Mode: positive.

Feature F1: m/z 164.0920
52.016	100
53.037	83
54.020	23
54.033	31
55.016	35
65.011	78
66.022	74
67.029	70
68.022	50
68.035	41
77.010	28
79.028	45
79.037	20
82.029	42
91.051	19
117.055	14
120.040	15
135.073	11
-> Best ion formula, uncertain: C7H10N5+. RT = 39 s

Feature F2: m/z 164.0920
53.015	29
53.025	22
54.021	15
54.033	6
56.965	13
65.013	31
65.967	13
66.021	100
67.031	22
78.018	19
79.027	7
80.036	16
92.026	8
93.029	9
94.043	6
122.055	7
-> Likely 6-dimethylaminopurine, CN(C)c1ncnc2nc[nH]c12 (C7H9N5, [M+H]+). Confidence 0.86. RT = 36 s.
Fragment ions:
- 53.015: C2HN2+
- 54.033: C3H4N+
- 65.013: C3HN2+ loss of C4H9N3
- 67.031: C3H3N2+ loss of C4H7N3
- 79.027: C4H3N2+ loss of C3H7N3
Structure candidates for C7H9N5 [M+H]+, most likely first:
- 6-dimethylaminopurine, CN(C)c1ncnc2nc[nH]c12 (0.86)
- something else (0.14)

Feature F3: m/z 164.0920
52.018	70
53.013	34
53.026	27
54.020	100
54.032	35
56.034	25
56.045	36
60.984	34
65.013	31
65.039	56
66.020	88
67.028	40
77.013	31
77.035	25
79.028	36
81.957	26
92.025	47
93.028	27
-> Likely formula C7H9N5 ([M+H]+, ion C7H10N5+). Confidence 0.83. RT = 39 s.
Fragment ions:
- 52.018: C3H2N+
- 53.013: C2HN2+
- 54.032: C3H4N+
- 65.013: C3HN2+ loss of C4H9N3
- 67.028: C3H3N2+ loss of C4H7N3
- 77.013: C4HN2+ loss of C3H9N3
- 79.028: C4H3N2+ loss of C3H7N3
- 92.025: C4H2N3+ loss of C3H8N2

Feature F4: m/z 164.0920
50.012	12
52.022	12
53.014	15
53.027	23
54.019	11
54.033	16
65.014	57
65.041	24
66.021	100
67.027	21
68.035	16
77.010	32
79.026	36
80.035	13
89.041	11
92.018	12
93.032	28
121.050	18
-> Tentatively 6-dimethylaminopurine, CN(C)c1ncnc2nc[nH]c12 (C7H9N5, [M+H]+). This scan alone may not settle the call. Confidence 0.53. RT = 37 s.
Fragment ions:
- 53.014: C2HN2+
- 54.033: C3H4N+
- 65.014: C3HN2+ loss of C4H9N3
- 121.050: C5H5N4+ loss of C2H5N
Structure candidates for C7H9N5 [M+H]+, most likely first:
- 6-dimethylaminopurine, CN(C)c1ncnc2nc[nH]c12 (0.53)
- something else (0.47)

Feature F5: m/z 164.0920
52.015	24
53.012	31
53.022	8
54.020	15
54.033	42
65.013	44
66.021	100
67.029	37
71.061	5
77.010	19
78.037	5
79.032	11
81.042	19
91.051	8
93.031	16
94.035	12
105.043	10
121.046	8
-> Tentatively 6-dimethylaminopurine, CN(C)c1ncnc2nc[nH]c12 (C7H9N5, [M+H]+). Confidence 0.56. RT = 37 s.
Fragment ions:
- 53.012: C2HN2+
- 54.033: C3H4N+
- 65.013: C3HN2+ loss of C4H9N3
- 67.029: C3H3N2+ loss of C4H7N3
- 71.061: C3H7N2+ loss of C4H3N3
- 105.043: C6H5N2+ loss of CH5N3
Structure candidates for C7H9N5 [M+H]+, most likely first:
- 6-dimethylaminopurine, CN(C)c1ncnc2nc[nH]c12 (0.56)
- something else (0.44)

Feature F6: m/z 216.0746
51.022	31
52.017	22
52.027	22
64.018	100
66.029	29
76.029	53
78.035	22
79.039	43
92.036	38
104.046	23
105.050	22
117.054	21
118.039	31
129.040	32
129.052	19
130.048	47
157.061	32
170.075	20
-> Best ion formula, uncertain: C11H10N3O2+. This scan alone may not settle the call. RT = 41 s

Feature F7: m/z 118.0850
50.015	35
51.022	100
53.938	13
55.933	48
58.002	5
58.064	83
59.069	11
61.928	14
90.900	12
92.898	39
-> The ion is C5H12NO2+. This scan alone may not settle the call. Confidence 0.96. RT = 37 s.
Fragment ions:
- 51.022: C4H3+ loss of CH9NO2
- 58.064: C3H8N+ loss of C2H4O2

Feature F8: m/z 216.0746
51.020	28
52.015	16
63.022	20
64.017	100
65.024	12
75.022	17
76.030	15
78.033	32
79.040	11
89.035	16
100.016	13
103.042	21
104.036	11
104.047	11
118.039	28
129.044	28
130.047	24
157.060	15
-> Best ion formula, uncertain: C11H10N3O2+. This scan alone may not settle the call. Confidence 0.84. RT = 40 s.
Fragment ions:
- 63.022: C5H3+
- 64.017: C4H2N+
- 78.033: C5H4N+
- 89.035: C2H5N2O2+
- 118.039: C6H4N3+ loss of C5H6O2
- 129.044: C8H5N2+ loss of C3H5NO2

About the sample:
Source: Antarctic bacteria
Instrument: Agilent QTOF
Preparation in this study: In situ ethyl acetate extraction of 7-day cultures at 15 °C, dried, resuspended in methanol; 1 µL on Zorbax C8 RRHD column, water/acetonitrile gradient, Agilent QTOF MS/MS at 20 eV.
Medium: IMA
Project: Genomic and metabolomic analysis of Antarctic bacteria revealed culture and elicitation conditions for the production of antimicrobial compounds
